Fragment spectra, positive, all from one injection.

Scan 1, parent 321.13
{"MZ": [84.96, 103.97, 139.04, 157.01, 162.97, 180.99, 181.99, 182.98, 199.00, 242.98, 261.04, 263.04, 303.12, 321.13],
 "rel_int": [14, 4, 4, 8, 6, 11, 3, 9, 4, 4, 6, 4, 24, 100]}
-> Composition C15H22NaO6+; not identified further. This ion alone may not settle the call. RT = 142 s

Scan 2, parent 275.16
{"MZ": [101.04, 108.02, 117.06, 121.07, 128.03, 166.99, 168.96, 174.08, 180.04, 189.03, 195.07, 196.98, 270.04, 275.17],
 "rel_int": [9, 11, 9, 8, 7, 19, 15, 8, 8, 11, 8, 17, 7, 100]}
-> Ion formula probably C15H24NaO3+. This ion alone may not settle the call. RT = 158 s

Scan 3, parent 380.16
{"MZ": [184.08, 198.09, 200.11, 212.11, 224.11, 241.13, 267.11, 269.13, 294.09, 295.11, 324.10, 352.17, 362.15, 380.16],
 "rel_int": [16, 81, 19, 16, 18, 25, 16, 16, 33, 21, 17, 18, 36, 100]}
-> C21H22N3O4+; most likely C21H21N3O4 as [M+H]+. No structure assigned. RT = 165 s

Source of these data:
Mass spectrometer: Maxis II HD Bruker q-TOF
This injection: run type: standard
Title: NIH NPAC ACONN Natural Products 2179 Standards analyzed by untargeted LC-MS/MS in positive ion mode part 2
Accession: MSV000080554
